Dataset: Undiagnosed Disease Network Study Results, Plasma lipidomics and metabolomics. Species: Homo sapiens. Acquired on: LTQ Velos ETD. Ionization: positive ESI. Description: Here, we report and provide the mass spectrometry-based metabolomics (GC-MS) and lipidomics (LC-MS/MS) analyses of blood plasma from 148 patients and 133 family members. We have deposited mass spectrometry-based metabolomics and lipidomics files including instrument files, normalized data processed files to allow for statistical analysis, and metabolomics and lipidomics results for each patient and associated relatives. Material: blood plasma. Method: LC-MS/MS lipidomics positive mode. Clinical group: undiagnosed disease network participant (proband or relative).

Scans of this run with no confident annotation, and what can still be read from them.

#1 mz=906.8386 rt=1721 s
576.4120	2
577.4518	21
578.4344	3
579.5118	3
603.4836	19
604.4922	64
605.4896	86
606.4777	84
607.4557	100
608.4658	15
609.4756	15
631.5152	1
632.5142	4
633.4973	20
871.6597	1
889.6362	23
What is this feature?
Ion formula probably C57H110NO6+. What was isolated is the M+2 isotope of that ion.

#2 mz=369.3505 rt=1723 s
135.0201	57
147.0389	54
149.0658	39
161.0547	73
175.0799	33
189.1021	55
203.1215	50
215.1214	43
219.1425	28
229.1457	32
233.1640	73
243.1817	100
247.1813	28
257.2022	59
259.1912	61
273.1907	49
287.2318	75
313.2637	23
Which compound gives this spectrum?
Ion formula probably C27H45+. A better scan would help confirm this. Much of the strong signal is not assigned to this ion.

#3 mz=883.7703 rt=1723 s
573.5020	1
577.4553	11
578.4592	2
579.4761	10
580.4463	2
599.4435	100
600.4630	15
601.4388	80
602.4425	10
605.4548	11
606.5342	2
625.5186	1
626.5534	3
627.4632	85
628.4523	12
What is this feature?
Ion formula C55H104NaO6+; adduct and structure open. A better scan would help confirm this.

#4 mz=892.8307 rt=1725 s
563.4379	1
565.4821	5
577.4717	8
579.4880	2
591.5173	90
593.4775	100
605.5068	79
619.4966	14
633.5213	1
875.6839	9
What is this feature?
Ion formula probably C56H110NO6+. Much of the strong signal is not assigned to this ion.

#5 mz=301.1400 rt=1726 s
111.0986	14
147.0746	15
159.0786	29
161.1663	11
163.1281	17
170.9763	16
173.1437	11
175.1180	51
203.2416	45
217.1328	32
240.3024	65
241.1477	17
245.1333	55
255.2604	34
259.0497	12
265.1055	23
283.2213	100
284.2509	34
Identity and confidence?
Ion formula probably C16H22NaO4+. A better scan would help confirm this.

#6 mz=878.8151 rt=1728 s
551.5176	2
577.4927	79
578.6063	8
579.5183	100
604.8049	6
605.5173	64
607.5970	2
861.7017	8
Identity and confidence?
Ion formula C55H108NO6+; adduct and structure open. A better scan would help confirm this. Much of the strong signal is not assigned to this ion.

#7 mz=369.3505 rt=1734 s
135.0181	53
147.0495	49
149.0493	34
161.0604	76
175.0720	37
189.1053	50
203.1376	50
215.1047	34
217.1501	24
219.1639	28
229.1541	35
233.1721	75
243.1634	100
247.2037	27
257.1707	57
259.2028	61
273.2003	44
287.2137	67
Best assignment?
Ion formula C27H45+; adduct and structure open. A better scan would help confirm this. Much of the strong signal is not assigned to this ion.

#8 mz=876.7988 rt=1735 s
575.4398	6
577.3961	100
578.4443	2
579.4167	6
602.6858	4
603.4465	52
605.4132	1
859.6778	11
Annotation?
Ion formula C55H106NO6+; adduct and structure open. A better scan would help confirm this. Much of the strong signal is not assigned to this ion.
